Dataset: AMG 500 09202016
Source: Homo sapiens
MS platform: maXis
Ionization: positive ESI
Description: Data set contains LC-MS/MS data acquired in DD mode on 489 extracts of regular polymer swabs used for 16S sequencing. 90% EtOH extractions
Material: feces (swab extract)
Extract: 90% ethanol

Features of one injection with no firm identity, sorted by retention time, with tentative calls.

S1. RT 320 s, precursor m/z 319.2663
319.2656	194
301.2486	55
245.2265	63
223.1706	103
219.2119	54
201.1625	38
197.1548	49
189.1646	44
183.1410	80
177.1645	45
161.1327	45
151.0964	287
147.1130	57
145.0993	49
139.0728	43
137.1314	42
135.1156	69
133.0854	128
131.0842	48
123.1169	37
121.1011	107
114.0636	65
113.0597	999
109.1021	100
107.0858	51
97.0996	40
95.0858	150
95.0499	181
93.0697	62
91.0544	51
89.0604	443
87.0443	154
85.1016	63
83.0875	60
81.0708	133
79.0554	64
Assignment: Ion formula probably C21H35O2+. Confidence 0.62.
Annotated peaks: 319.2656 C21H35O2+ precursor; 245.2265 C18H29+ (loss of C3H6O2); 223.1706 C14H23O2+ (loss of C7H12); 219.2119 C16H27+; 197.1548 C12H21O2+; 189.1646 C14H21+; 177.1645 C13H21+; 161.1327 C12H17+; 121.1011 C9H13+; 113.0597 C6H9O2+; 109.1021 C8H13+; 107.0858 C8H11+; 95.0858 C7H11+; 95.0499 C6H7O+; 93.0697 C7H9+; 91.0544 C7H7+; 87.0443 C4H7O2+; 85.1016 C6H13+; 81.0708 C6H9+; 79.0554 C6H7+
Candidates, with the chance of each: Rioprostil, CCCCC(C)(O)CC=CC1C(O)CC(=O)C1CCCCCCCO as [M+H-2H2O]+, p=0.15; 15-Phenylpentadecanoic acid, O=C(O)CCCCCCCCCCCCCCc1ccccc1 as [M+H]+, p=0.04; not listed, p=0.81

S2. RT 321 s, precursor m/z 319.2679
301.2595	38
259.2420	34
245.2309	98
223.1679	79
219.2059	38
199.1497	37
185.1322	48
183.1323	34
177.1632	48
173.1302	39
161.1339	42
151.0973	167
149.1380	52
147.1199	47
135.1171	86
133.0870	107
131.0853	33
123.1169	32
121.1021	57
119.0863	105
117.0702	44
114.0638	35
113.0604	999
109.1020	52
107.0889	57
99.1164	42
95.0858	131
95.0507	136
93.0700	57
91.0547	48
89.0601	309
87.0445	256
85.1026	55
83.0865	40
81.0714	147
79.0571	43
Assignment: By mass alone: 119.0863 C9H11+, 113.0604 C6H9O2+, 109.1020 C8H13+, 95.0858 C7H11+, 93.0700 C7H9+, 89.0601 C4H9O2+, 87.0445 C4H7O2+. Commonly read as 89.0601 (polyethylene glycol unit), though other structures fit. No formula scored well. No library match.

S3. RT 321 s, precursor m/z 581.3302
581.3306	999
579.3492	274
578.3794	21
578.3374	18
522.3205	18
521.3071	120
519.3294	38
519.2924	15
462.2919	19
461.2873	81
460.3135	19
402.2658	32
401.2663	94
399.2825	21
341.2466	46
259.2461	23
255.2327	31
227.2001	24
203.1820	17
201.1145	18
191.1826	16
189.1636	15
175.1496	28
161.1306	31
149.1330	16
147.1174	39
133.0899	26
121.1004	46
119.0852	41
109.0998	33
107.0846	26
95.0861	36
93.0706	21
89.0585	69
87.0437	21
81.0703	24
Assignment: Ion formula probably C29H50NaO10+.

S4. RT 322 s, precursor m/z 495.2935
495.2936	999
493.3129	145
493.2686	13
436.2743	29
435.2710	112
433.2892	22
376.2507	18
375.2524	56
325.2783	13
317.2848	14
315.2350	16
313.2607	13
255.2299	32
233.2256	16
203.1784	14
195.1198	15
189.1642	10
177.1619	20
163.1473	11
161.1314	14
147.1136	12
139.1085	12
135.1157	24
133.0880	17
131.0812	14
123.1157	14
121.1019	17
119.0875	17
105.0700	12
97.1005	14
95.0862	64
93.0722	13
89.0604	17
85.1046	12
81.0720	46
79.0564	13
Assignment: Ion formula probably C25H44NaO8+.

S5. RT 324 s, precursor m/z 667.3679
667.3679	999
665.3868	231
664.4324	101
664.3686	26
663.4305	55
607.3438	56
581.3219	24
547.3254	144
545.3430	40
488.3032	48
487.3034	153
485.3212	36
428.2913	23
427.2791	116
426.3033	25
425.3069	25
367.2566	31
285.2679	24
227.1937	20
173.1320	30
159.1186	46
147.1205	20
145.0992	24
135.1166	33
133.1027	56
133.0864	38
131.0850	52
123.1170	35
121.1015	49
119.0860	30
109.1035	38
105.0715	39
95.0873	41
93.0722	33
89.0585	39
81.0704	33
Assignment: Neutral losses: C6H12O6 to 487.3034. By mass alone: 135.1166 C10H15+, 133.0864 C6H13O3+, 123.1170 C9H15+, 121.1015 C9H13+, 119.0860 C9H11+, 81.0704 C6H9+. Commonly read as 133.0864 (polyethylene glycol unit), though other structures fit. No formula scored well. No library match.

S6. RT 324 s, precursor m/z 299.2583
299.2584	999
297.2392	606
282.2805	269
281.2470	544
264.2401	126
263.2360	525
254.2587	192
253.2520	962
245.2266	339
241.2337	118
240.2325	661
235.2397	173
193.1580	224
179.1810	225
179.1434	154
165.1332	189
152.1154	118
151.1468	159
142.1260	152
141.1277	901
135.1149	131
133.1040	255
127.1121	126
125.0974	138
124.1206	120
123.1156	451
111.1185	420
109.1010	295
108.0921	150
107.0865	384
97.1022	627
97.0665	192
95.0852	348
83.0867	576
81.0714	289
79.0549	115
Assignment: Composition C18H35O3+; not identified further. A better scan would help confirm this.

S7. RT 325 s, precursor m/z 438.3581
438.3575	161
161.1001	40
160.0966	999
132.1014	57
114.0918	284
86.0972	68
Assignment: Ion C26H48NO4+, likely [M+H]+ of C26H47NO4; structure open. Class: Carboxylic acids and derivatives. Confidence 0.86.
Annotated peaks: 438.3575 C26H48NO4+ precursor; 160.0966 C7H14NO3+; 114.0918 C6H12NO+; 86.0972 C5H12N+

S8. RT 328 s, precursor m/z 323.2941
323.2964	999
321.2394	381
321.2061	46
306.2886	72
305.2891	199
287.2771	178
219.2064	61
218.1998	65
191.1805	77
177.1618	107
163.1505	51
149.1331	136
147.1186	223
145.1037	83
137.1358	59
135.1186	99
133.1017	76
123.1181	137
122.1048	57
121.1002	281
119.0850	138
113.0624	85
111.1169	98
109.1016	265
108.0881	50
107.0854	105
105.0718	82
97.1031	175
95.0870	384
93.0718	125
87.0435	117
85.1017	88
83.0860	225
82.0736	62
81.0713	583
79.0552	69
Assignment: Ion formula probably C21H39O2+. A better scan would help confirm this.

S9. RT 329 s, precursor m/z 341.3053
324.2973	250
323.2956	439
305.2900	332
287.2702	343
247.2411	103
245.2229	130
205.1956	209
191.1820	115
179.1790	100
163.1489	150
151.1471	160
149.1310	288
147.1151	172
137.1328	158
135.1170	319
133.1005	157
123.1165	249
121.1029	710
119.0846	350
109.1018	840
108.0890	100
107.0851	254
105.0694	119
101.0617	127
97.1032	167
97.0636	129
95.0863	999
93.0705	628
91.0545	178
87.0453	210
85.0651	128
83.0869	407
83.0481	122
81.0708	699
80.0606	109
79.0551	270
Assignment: Ion C21H41O3+, likely [M+H]+ of C21H40O3; structure open. Confidence 0.90.
Annotated peaks: 323.2956 C21H39O2+ (loss of H2O); 163.1489 C12H19+; 137.1328 C10H17+; 135.1170 C10H15+; 123.1165 C9H15+; 109.1018 C8H13+; 107.0851 C8H11+; 105.0694 C8H9+; 95.0863 C7H11+; 93.0705 C7H9+; 91.0545 C7H7+; 87.0453 C4H7O2+; 85.0651 C5H9O+; 81.0708 C6H9+; 79.0551 C6H7+

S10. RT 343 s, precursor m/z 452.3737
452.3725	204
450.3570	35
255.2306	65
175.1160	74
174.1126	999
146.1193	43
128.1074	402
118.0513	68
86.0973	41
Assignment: Ion formula probably C27H50NO4+. Confidence 0.66.
Annotated peaks: 452.3725 C27H50NO4+ precursor; 174.1126 C8H16NO3+; 128.1074 C7H14NO+; 86.0973 C5H12N+

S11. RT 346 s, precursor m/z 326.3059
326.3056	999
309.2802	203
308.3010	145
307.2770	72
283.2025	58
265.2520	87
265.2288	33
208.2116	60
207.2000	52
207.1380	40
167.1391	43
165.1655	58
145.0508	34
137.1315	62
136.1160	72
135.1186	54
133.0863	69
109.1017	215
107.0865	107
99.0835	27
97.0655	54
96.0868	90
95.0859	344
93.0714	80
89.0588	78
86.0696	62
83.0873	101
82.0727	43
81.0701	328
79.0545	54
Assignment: Composition C20H40NO2+; not identified further.

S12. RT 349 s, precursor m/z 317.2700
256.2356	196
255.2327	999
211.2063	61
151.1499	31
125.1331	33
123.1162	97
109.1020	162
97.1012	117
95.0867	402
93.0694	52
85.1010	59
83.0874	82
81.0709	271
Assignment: [M+H]+ of C18H36O4; probably 2-(2-hydroxyethoxy)ethyl tetradecanoate, CCCCCCCCCCCCCC(=O)OCCOCCO or a near isomer. Confidence 0.72.
Annotated peaks: 255.2327 C16H31O2+ (loss of C2H6O2); 211.2063 C14H27O+; 109.1020 C8H13+; 97.1012 C7H13+; 95.0867 C7H11+; 93.0694 C7H9+; 85.1010 C6H13+; 81.0709 C6H9+
Candidates for C18H36O4 [M+H]+, with the chance of each: 2-(2-hydroxyethoxy)ethyl tetradecanoate, CCCCCCCCCCCCCC(=O)OCCOCCO, p=0.72; not listed, p=0.28

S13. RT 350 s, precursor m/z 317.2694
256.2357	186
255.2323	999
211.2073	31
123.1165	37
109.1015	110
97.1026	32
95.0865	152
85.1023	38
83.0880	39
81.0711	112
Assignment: [M+H]+ of C18H36O4; probably 2-(2-hydroxyethoxy)ethyl tetradecanoate, CCCCCCCCCCCCCC(=O)OCCOCCO or a near isomer. Class: Fatty Acyls. Confidence 0.73.
Annotated peaks: 255.2323 C16H31O2+ (loss of C2H6O2); 109.1015 C8H13+; 95.0865 C7H11+; 81.0711 C6H9+
Candidates for C18H36O4 [M+H]+, with the chance of each: 2-(2-hydroxyethoxy)ethyl tetradecanoate, CCCCCCCCCCCCCC(=O)OCCOCCO, p=0.73; not listed, p=0.27

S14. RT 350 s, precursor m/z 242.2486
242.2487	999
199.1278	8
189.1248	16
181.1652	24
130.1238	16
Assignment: Ion formula probably C15H32NO+.

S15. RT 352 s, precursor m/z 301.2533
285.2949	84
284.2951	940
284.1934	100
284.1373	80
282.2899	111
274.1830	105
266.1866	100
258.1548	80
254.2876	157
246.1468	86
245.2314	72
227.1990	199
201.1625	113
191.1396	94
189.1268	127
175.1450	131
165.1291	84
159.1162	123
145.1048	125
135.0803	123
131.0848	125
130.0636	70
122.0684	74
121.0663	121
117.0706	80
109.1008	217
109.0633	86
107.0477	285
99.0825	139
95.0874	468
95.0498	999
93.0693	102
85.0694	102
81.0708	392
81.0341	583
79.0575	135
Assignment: Composition C21H33O+; not identified further. A better scan would help confirm this.

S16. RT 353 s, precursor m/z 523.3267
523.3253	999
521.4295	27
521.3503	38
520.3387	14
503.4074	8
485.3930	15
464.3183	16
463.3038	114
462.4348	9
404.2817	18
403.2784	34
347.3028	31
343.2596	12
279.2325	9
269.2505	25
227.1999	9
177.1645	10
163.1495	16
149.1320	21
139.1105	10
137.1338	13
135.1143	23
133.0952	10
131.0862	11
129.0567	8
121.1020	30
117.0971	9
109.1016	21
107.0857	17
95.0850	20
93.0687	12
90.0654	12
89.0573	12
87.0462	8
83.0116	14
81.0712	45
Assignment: Ion formula probably C27H48NaO8+. A better scan would help confirm this. Confidence 0.83.
Annotated peaks: 523.3253 C27H48NaO8+ precursor; 463.3038 C25H44NaO6+ (loss of C2H4O2); 279.2325 C18H31O2+; 177.1645 C13H21+; 163.1495 C12H19+; 149.1320 C11H17+; 139.1105 C7H16NaO+; 137.1338 C10H17+; 131.0862 C10H11+; 121.1020 C9H13+; 109.1016 C8H13+; 107.0857 C8H11+; 95.0850 C7H11+; 83.0116 C2H4NaO2+
Candidates for C27H48O8 [M+Na]+, with the chance of each: 2,3-diacetyloxypropyl 12-acetyloxyoctadecanoate, CCCCCCC(CCCCCCCCCCC(=O)OCC(COC(C)=O)OC(C)=O)OC(C)=O, p=0.28; CCCCCCCC(CCCCCCCCCC(=O)OCC(COC(C)=O)OC(C)=O)OC(C)=O, p=0.03; not listed, p=0.69
